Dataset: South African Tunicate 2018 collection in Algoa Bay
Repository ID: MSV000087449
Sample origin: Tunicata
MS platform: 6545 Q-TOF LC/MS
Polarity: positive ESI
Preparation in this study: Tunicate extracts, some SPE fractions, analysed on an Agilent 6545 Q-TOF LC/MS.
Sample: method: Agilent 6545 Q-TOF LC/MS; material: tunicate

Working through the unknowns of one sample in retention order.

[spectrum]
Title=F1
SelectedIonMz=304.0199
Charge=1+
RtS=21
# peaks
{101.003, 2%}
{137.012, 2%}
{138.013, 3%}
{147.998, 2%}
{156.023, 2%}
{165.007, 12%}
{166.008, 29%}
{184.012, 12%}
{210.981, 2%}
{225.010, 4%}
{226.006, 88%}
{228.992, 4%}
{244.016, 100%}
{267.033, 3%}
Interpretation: Ranked ion formulas (unconfirmed): C15H11ClNO2S+ (score 0.12, explains 74%).

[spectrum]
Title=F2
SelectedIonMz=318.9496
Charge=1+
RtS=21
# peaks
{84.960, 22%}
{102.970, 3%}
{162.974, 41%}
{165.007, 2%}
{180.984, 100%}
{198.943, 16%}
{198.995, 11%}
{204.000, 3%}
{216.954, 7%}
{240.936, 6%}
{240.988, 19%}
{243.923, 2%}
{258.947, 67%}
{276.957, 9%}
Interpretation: Reads as inorganic or metal-containing ion.

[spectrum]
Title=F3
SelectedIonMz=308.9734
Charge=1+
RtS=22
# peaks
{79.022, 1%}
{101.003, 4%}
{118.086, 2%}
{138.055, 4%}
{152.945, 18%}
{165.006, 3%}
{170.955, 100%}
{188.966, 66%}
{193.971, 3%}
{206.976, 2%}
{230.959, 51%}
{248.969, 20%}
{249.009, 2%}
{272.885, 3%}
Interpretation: Reads as inorganic or metal-containing ion.

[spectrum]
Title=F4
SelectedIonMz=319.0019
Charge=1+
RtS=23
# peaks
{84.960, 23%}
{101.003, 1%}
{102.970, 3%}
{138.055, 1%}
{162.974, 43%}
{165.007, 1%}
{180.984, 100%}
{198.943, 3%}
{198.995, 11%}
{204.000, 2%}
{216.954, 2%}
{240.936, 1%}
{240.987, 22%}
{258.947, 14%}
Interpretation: Reads as inorganic or metal-containing ion.

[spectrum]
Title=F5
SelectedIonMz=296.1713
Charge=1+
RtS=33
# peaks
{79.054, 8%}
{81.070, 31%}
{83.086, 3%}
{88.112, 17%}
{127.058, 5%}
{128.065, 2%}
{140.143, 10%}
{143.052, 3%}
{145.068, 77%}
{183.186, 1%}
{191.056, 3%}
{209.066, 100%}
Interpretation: Low-mass fragments fit 88.112 C5H14N+, 81.070 C6H9+, 79.054 C6H7+.

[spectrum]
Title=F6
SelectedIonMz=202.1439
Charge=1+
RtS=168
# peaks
{81.070, 6%} (C6H9+ loss of C4H11NO3)
{93.070, 8%} (C7H9+ loss of C3H11NO3)
{95.085, 3%}
{97.101, 7%} (C7H13+ loss of C3H7NO3)
{107.086, 4%} (C8H11+ loss of C2H9NO3)
{111.117, 3%}
{121.101, 31%} (C9H13+ loss of CH7NO3)
{138.128, 14%} (C9H16N+ loss of CH2O2 + H2O)
{139.112, 21%} (C9H15O+ loss of CH5NO2)
{149.096, 9%} (C10H13O+ loss of 2 H2O + NH3)
{156.138, 13%} (C9H18NO+ loss of CH2O2)
{166.123, 5%} (C10H16NO+ loss of 2 H2O)
{167.106, 6%} (C10H15O2+ loss of H2O + NH3)
{184.133, 100%} (C10H18NO2+ loss of H2O)
Interpretation: [M+H]+ of C10H19NO3; best candidate, uncertain: 10-amino-10-oxodecanoic acid, NC(=O)CCCCCCCCC(=O)O. Likely class: Fatty Acyls.
Chance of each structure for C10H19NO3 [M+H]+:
- 10-amino-10-oxodecanoic acid, NC(=O)CCCCCCCCC(=O)O 62%
- 8-amino-3,6-dimethyl-8-oxooctanoic acid, CC(CCC(C)CC(=O)O)CC(N)=O 8%
- none of these 30%

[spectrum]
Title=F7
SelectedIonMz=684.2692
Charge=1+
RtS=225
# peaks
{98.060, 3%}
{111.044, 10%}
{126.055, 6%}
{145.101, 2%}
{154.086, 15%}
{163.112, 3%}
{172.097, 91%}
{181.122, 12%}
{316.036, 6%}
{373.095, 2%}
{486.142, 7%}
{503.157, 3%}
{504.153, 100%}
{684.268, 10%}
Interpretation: Low-mass fragments fit 172.097 C8H14NO3+, 154.086 C8H12NO2+, 126.055 C6H8NO2+, 111.044 C6H7O2+.

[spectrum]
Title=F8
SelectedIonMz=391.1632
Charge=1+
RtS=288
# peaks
{87.069, 3%}
{149.023, 70%} (C8H5O3+)
{167.034, 5%} (C8H7O4+)
{204.233, 3%}
{310.262, 3%}
{351.969, 3%}
{391.163, 100%} (C21H24N2NaO4+ precursor)
Interpretation: Ion formula probably C21H24N2NaO4+.

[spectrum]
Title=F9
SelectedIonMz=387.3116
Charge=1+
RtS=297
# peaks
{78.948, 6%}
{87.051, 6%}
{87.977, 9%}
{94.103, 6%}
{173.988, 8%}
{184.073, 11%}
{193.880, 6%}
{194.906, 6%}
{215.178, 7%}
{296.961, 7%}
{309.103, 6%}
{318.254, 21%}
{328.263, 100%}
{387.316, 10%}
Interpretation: Ranked ion formulas (unconfirmed): C23H39N4O+ (score 0.16, explains 33%).

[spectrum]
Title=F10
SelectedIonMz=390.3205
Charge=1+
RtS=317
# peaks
{81.070, 10%} (C6H9+)
{83.086, 18%} (C6H11+)
{85.101, 14%} (C6H13+)
{95.085, 15%} (C7H11+)
{97.101, 17%} (C7H13+)
{109.101, 8%} (C8H13+)
{111.117, 9%} (C8H15+)
{113.096, 13%} (C7H13O+)
{135.117, 5%} (C10H15+)
{245.226, 9%} (C18H29+ loss of C3H15NO5)
{253.253, 6%} (C17H33O+ loss of C4H11NO4)
{263.237, 9%} (C18H31O+ loss of C3H13NO4)
{299.258, 35%} (C18H35O3+ loss of C3H9NO2)
{355.284, 100%} (C21H39O4+ loss of H2O + NH3)
Interpretation: Probably MG 18:1;O, C21H40O5, as [M+NH4]+.
